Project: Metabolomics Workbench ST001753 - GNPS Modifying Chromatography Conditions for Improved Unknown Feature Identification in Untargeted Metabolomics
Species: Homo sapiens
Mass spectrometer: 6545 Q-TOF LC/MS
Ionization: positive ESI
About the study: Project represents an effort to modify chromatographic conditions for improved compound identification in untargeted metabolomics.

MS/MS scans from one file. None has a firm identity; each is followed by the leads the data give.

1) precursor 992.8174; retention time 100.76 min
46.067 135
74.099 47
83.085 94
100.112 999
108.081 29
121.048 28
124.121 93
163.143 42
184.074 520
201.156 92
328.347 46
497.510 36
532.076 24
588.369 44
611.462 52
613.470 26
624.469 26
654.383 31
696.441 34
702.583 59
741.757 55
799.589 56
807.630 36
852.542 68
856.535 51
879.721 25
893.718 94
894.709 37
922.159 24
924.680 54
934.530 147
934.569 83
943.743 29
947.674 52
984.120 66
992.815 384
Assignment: Small ions: 100.112 C6H14N+, 83.085 C6H11+. No formula scored well. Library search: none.

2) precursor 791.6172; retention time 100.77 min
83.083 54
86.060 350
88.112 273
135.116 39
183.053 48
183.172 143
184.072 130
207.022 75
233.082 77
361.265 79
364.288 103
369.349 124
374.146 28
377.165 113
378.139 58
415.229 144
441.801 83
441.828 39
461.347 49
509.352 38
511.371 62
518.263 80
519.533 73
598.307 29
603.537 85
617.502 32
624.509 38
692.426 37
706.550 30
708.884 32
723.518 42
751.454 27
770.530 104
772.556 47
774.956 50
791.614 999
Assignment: Small ions: 88.112 C5H14N+, 86.060 C4H8NO+. No formula scored well. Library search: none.

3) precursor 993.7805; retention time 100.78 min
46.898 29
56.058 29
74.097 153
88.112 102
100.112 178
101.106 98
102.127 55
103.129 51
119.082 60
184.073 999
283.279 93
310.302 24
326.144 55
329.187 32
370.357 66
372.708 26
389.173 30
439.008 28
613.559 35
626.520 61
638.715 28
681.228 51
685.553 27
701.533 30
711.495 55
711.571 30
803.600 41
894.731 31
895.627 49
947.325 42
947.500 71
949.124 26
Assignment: Small ions: 102.127 C6H16N+, 101.106 C5H13N2+, 100.112 C6H14N+, 88.112 C5H14N+, 74.097 C4H12N+. No formula scored well. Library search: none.

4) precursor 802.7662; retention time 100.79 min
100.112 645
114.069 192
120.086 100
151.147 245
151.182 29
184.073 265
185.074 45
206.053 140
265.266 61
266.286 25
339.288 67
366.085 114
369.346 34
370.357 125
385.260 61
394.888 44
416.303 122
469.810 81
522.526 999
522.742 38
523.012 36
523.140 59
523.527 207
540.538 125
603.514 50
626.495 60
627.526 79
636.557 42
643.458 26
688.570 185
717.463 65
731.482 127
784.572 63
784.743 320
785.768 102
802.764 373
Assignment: Small ions: 151.147 C11H19+, 100.112 C6H14N+. No formula scored well. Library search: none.

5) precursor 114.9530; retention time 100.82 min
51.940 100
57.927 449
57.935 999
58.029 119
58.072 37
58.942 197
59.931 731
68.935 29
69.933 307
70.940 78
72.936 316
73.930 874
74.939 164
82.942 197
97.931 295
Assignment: Likely inorganic or metal-containing ion.

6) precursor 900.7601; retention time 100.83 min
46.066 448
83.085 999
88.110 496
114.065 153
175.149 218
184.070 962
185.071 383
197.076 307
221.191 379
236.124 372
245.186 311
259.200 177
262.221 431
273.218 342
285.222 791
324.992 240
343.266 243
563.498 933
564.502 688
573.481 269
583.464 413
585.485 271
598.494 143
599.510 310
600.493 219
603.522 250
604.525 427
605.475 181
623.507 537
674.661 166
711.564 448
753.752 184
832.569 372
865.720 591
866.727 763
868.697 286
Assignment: Mass differences fit H2O + NH3 to 865.720. Small ions: 114.065 C4H8N3O+, 83.085 C6H11+, 46.066 C2H8N+. No formula scored well. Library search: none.

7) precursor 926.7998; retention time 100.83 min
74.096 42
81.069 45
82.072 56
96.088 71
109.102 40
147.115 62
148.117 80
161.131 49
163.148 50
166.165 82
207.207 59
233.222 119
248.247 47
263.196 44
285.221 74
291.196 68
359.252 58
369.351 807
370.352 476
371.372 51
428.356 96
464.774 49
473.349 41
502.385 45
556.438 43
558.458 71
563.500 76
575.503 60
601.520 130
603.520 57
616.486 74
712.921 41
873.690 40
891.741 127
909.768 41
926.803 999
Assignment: Small ions: 163.148 C12H19+, 81.069 C6H9+, 74.096 C4H12N+. No formula scored well. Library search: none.

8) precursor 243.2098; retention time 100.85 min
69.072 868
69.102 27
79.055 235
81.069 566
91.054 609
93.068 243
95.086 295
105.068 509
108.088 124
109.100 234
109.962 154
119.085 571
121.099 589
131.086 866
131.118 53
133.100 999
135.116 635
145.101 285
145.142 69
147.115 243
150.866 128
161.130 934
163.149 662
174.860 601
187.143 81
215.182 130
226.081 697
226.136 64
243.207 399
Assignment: Small ions: 163.149 C12H19+, 145.101 C11H13+, 135.116 C10H15+, 131.086 C10H11+, 95.086 C7H11+, 91.054 C7H7+, 79.055 C6H7+. Possible markers: 91.054 (benzyl or tropylium). No formula scored well. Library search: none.
